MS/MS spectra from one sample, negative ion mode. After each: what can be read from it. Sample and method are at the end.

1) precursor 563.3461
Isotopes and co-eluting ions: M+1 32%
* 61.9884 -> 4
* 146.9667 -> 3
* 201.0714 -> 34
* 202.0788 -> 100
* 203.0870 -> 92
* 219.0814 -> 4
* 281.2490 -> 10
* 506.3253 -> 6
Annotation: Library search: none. Candidate ion formulas, none certain: C27H52N2O8P-, score 0.25. Elutes at 0.5 min. Collision energy 40.

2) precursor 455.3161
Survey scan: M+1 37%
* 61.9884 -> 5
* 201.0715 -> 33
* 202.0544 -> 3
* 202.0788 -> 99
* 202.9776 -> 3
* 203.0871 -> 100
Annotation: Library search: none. Candidate ion formulas, none certain: C29H43O4-, score 0.88. The first would be C29H44O4 as [M-H]-. Elutes at 0.5 min. Collision energy 40.

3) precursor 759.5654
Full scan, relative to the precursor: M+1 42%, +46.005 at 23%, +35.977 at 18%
* 61.9884 -> 3
* 78.9592 -> 13 [O3P-]
* 168.0439 -> 4 [C4H11NO4P-]
* 201.0720 -> 30
* 202.0788 -> 88
* 202.9768 -> 4
* 203.0870 -> 100
* 685.5280 -> 7 [C38H74N2O6P- loss of C3H6O2]
Annotation: Likely the lipid SM 34:2;O2 (C39H77N2O6P, [M+CH3COO]-). Confidence 0.90. Elutes at 0.5 min. Collision energy 40.

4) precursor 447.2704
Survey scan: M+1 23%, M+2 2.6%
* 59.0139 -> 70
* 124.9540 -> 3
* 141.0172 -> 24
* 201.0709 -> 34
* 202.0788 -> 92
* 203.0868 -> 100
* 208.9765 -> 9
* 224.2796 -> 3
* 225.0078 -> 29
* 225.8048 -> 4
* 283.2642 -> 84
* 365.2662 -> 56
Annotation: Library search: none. Candidate ion formulas, none certain: C23H44O4PS-, score 0.21. By mass alone: 59.0139 C2H3O2-. Elutes at 0.4 min. Collision energy 40.

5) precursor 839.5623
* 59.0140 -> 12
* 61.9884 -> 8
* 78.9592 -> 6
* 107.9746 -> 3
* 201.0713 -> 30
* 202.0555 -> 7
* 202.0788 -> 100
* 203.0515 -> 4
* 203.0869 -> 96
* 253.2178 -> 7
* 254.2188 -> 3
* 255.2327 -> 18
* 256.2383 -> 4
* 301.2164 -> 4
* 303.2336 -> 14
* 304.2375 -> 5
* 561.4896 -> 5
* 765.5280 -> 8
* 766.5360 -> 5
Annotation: Likely the lipid PC 36:5 (C44H78NO8P, [M+CH3COO]-). What was isolated is the M+1 isotope of that ion. Confidence 0.86. Elutes at 0.4 min. Collision energy 40.

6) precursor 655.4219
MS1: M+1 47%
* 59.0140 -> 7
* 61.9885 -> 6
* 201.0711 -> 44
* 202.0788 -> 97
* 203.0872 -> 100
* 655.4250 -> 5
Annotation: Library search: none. Candidate ion formulas, none certain: C39H59O8-, score 0.75. The first would be C39H60O8 as [M-H]-. By mass alone: 59.0140 C2H3O2-. Elutes at 0.3 min. Collision energy 40.

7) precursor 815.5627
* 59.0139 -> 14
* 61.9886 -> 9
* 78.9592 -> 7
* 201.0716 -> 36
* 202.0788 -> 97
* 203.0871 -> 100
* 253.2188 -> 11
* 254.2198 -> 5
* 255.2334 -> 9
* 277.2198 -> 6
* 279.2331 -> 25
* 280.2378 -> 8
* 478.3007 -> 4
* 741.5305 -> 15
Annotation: [M+CH3COO]- of PC 34:3, C42H78NO8P. What was isolated is the M+1 isotope of that ion. Confidence 0.90. Elutes at 0.4 min. Collision energy 40.

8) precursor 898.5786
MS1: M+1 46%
* 54.0727 -> 3
* 59.0139 -> 25 [C2H3O2-]
* 61.9885 -> 7
* 141.0169 -> 13
* 146.9663 -> 5
* 195.7655 -> 3
* 201.0710 -> 36
* 202.0788 -> 96
* 203.0869 -> 100
* 215.1300 -> 3
* 388.9968 -> 3
Annotation: Ion formula probably C48H85NO12P-. Another ion of the same compound would help confirm this. Confidence 0.55. Elutes at 0.4 min. Collision energy 40.

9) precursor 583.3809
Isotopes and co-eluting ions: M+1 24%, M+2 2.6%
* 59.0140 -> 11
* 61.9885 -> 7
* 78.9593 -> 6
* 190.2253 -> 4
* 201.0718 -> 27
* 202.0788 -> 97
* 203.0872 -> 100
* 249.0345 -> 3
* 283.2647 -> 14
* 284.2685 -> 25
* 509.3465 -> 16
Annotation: Likely the lipid LPC 18:0 (C26H54NO7P, [M+CH3COO]-). What was isolated is the M+1 isotope of that ion. Confidence 0.73. Elutes at 0.5 min. Collision energy 40.

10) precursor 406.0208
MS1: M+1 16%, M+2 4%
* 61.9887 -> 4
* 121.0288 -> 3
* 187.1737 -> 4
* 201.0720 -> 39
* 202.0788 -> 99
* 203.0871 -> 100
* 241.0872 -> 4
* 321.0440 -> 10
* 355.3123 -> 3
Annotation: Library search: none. Candidate ion formulas, none certain: C12H14N3O9P2-, score 0.80. The first would be C12H15N3O9P2 as [M-H]-. Elutes at 0.5 min. Collision energy 40.

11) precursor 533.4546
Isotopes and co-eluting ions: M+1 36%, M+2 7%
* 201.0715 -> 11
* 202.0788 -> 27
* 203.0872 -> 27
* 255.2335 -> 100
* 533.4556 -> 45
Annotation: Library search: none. Candidate ion formulas, none certain: C29H61N2O6-, score 0.10. Elutes at 0.4 min. Collision energy 40.

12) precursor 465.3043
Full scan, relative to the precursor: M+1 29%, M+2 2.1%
* 61.9883 -> 17
* 96.9602 -> 100 [HO4S-]
* 201.0718 -> 25
* 202.0788 -> 75
* 203.0871 -> 72
* 465.3031 -> 73 [precursor]
Annotation: Ion formula probably C27H45O4S-. Confidence 0.67. Elutes at 0.4 min. Collision energy 40.

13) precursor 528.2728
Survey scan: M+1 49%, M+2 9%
* 61.9882 -> 6
* 187.8600 -> 3
* 201.0710 -> 32
* 202.0788 -> 100
* 203.0867 -> 100
* 303.2337 -> 10 [C20H31O2-]
Annotation: Ion formula probably C26H43NO8P-. Confidence 0.66. Elutes at 0.5 min. Collision energy 40.
Chance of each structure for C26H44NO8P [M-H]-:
  0.13 CCCCCC=CCC=CCC=CCC=CCCCC(=O)OC(COC=O)COP(=O)(O)OCCN (in silico)
  0.03 CCCCCC=CCC=CCC=CCC=CCCCC(=O)OCC(COP(=O)(O)OCCN)OC=O (in silico)
  0.84 none of these

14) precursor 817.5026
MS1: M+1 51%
* 59.0138 -> 4 [C2H3O2-]
* 61.9886 -> 11
* 95.9364 -> 3
* 119.0172 -> 3
* 146.9661 -> 4
* 201.0717 -> 33
* 202.0788 -> 100
* 203.0867 -> 96
* 251.1932 -> 4
* 279.2336 -> 25 [C18H31O2-]
* 303.2339 -> 9 [C20H31O2-]
* 327.2314 -> 7 [C15H36O5P-]
* 817.4942 -> 5 [precursor]
Annotation: Ion formula probably C46H74O10P-. Confidence 0.53. Elutes at 0.4 min. Collision energy 40.

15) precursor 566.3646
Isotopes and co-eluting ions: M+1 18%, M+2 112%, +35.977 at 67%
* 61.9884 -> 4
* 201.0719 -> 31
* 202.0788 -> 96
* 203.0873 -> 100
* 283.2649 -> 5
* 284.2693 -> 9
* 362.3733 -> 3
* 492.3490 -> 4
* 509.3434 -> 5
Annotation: Likely formula C27H55N2O8P ([M-H]-, ion C27H54N2O8P-). What was isolated is the M+1 isotope of that ion. Confidence 0.74. Elutes at 0.5 min. Collision energy 40.

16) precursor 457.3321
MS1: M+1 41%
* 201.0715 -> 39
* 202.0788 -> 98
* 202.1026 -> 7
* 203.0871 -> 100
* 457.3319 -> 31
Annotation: Ion formula probably C29H45O4-. Confidence 0.64. Elutes at 0.6 min. Collision energy 40.
Chance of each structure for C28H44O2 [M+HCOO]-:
  0.30 1alpha-hydroxyvitamin D2, C=C1C(=CC=C2CCCC3(C)C2CCC3C(C)C=CC(C)C(C)C)CC(O)CC1O
  0.70 none of these

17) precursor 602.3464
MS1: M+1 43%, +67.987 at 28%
* 61.9884 -> 5
* 146.9657 -> 6
* 201.0717 -> 34
* 202.0555 -> 6
* 202.0788 -> 100
* 203.0871 -> 100
* 303.2330 -> 5 [C20H31O2-]
* 321.1919 -> 3
* 528.3093 -> 8 [C27H47NO7P- loss of C3H6O2]
Annotation: Ion formula probably C30H53NO9P-. Confidence 0.50. Elutes at 0.5 min. Collision energy 40.

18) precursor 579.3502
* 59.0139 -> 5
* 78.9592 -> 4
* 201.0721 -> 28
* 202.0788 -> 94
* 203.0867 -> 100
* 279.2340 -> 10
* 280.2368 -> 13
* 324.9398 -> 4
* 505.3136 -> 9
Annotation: Tentatively the lipid PS O-22:1 (C28H54NO9P, [M-H]-). What was isolated is the M+1 isotope of that ion. Confidence 0.60. Elutes at 0.6 min. Collision energy 40.

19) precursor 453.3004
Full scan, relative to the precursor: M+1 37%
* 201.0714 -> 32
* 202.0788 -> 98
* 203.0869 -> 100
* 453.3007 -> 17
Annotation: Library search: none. Candidate ion formulas, none certain: C29H41O4-, score 0.87. The first would be C29H42O4 as [M-H]-. Elutes at 0.4 min. Collision energy 40.

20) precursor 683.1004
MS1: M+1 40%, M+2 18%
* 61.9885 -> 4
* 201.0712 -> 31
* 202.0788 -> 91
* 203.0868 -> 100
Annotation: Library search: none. Candidate ion formulas, none certain: C30H23N2O17-, score 0.31. Elutes at 0.2 min. Collision energy 40.

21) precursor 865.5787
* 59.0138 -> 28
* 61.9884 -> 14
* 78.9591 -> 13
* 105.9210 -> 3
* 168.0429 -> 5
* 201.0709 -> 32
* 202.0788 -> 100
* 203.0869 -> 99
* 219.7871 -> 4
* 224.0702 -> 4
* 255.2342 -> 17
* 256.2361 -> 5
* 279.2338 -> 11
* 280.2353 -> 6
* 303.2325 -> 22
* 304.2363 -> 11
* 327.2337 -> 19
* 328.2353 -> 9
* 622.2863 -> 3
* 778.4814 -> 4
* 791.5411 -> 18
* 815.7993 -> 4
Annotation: Ion formula probably C48H83NO10P-. Class: Glycerophospholipids. What was isolated is the M+1 isotope of that ion. Confidence 0.84. Elutes at 0.4 min. Collision energy 40.

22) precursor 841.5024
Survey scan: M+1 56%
* 59.0141 -> 10 [C2H3O2-]
* 61.9885 -> 12
* 146.9657 -> 7
* 201.0717 -> 29
* 202.0555 -> 7
* 202.0788 -> 100
* 202.9753 -> 4
* 203.0870 -> 96
* 244.8369 -> 3
* 255.2334 -> 11 [C16H31O2-]
* 256.2364 -> 3
* 303.2337 -> 19 [C20H31O2-]
* 304.2357 -> 5
* 327.2315 -> 6 [C15H36O5P-]
* 767.5444 -> 10
Annotation: Ion formula probably C48H74O10P-. Confidence 0.87. Elutes at 0.4 min. Collision energy 40.

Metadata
Instrument: Thermo Orbitrap Exploris 120
Run type: pooled QC
Method: QC scan range m/z 390-1050
Sample metadata: material: Colon; chromatography: HILIC; Atlantis Premier BEH Z-HILIC Column (2.1 × 100 mm, 1.7 μm)
Data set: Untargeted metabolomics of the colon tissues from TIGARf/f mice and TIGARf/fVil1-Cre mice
